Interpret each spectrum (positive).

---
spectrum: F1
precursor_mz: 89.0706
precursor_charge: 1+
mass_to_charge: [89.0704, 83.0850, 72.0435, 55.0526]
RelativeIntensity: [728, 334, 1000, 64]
assignment: ["C3H9N2O+ (precursor)", null, "C3H6NO+ (NH3 lost)", null]
Result: Tentative composition C3H9N2O+. (p = 0.68). Elutes at 2.7 min.
Possible structures for C3H8N2O [M+H]+ (probability): 1,1-Dimethylurea, CN(C)C(N)=O 0.19 | beta-alaninamide, NCCC(N)=O 0.05 | not listed 0.76

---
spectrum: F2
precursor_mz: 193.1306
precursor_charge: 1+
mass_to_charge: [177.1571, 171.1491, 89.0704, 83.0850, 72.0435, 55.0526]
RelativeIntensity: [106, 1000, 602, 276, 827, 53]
assignment: [null, null, "C3H9N2O+ (C6H9Na lost)", "C6H11+ (C3H7N2NaO lost)", "C3H6NO+ (C6H12NNa lost)", null]
Result: Likely formula C9H18N2O ([M+Na]+, ion C9H18N2NaO+). Another ion of the same compound would help confirm this. (p = 0.85). Elutes at 2.7 min.

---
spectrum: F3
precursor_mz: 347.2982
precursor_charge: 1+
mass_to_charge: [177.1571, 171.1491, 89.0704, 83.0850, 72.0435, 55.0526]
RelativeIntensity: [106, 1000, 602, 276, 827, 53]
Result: Small ions: 89.0704 C3H9N2O+, 83.0850 C6H11+. Formula: undetermined. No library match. Elutes at 2.7 min.

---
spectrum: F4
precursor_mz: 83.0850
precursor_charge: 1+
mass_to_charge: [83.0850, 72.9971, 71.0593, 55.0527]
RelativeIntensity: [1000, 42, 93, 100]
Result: Tentative composition C6H11+. Possibly formed in the source. Elutes at 3.3 min.

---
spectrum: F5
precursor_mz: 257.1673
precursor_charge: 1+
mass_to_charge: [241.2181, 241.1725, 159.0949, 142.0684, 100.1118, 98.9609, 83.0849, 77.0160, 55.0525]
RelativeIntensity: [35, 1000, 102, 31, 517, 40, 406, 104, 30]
assignment: [null, null, "C7H15N2S+ (C6H10O lost)", null, "C6H14N+ (C7H11NOS lost)", null, "C6H11+ (C7H14N2OS lost)", null, null]
Result: Likely formula C13H24N2OS ([M+H]+, ion C13H25N2OS+). (p = 0.74). Elutes at 4.2 min.

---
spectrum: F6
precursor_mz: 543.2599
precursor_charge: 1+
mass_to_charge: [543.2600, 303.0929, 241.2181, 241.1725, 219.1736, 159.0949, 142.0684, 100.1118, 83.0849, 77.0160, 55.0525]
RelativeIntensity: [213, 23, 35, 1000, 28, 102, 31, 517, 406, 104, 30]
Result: Small ions: 100.1118 C6H14N+, 83.0849 C6H11+. Formula: undetermined. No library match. Elutes at 4.2 min.

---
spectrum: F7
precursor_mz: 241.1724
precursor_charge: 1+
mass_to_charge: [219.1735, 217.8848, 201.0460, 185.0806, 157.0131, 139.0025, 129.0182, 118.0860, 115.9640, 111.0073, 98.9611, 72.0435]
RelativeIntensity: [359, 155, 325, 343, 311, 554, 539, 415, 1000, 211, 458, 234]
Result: Formula: undetermined. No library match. Elutes at 5.4 min.

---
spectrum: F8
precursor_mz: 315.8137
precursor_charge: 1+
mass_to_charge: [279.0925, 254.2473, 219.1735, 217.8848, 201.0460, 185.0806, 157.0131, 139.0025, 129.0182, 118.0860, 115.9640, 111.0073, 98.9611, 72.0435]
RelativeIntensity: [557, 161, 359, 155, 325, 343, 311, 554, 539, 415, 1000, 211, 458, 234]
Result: Small ions: 111.0073 C5H3O3+. Formula: undetermined. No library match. Elutes at 5.4 min.

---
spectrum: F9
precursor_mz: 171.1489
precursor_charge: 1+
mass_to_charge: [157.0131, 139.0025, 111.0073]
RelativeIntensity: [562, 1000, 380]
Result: Tentative composition C9H19N2O+. Some main peaks are unassigned, so the spectrum may be mixed. Elutes at 5.5 min.

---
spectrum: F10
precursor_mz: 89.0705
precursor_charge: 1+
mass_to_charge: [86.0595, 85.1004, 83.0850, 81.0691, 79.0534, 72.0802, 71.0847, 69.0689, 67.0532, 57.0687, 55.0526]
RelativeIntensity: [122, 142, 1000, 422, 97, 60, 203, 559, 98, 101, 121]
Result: Formula: undetermined. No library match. Elutes at 5.6 min.

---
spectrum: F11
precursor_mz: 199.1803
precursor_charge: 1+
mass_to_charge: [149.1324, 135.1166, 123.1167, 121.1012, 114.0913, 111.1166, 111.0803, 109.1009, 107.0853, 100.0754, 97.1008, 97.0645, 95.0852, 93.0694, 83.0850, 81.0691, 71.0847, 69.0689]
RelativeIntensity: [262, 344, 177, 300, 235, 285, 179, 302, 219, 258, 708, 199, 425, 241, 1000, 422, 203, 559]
assignment: [null, "C10H15+ (CH8N2O lost)", "C9H15+ (C2H8N2O lost)", "C9H13+ (C2H10N2O lost)", "C6H12NO+ (C5H11N lost)", "C8H15+ (C3H8N2O lost)", "C7H11O+ (C4H12N2 lost)", "C8H13+ (C3H10N2O lost)", "C8H11+ (C3H12N2O lost)", "C5H10NO+ (C6H13N lost)", "C7H13+ (C4H10N2O lost)", "C6H9O+ (C5H14N2 lost)", "C7H11+ (C4H12N2O lost)", "C7H9+ (C4H14N2O lost)", "C6H11+ (C5H12N2O lost)", "C6H9+ (C5H14N2O lost)", "C5H11+ (C6H12N2O lost)", "C5H9+ (C6H14N2O lost)"]
Result: Tentative composition C11H23N2O+. The call may need more than this one scan. (p = 0.84). Elutes at 5.6 min.

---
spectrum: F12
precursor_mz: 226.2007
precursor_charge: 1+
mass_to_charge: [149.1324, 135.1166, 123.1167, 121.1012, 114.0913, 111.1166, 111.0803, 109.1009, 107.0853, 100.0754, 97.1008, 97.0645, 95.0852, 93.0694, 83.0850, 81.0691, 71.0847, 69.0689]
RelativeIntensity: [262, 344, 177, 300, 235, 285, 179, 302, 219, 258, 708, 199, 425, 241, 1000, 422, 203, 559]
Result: Formula: undetermined. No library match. Elutes at 5.6 min.

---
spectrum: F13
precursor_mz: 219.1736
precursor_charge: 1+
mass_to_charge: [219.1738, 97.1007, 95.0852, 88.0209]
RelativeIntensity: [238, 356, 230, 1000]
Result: Tentative composition C15H23O+. Some main peaks are unassigned, so the spectrum may be mixed. Elutes at 6.2 min.

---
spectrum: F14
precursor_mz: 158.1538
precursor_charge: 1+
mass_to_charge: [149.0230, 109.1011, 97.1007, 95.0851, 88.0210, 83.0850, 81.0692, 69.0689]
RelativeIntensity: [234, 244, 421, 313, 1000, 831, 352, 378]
assignment: [null, "C8H13+ (CH7NO lost)", "C7H13+ (C2H7NO lost)", "C7H11+ (C2H9NO lost)", null, "C6H11+ (C3H9NO lost)", "C6H9+ (C3H11NO lost)", "C5H9+ (C4H11NO lost)"]
Result: The ion is C9H20NO+. (p = 1.00). Elutes at 6.3 min.

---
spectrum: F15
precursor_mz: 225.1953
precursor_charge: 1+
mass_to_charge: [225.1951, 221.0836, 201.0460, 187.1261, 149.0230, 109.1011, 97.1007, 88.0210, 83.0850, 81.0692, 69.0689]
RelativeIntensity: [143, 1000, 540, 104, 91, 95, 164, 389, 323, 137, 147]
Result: Small ions: 109.1011 C8H13+, 97.1007 C7H13+, 83.0850 C6H11+, 81.0692 C6H9+. Formula: undetermined. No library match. Elutes at 6.3 min.

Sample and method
Instrument: SYNAPT G2-Si
Run type: blank
Method: SYNAPT G2-Si, ion mobility LC-MS
Data set: Evaluation of Ion Mobility Spectrometry for Improving Constitutional Assignment in Natural Products Mixtures
Accession: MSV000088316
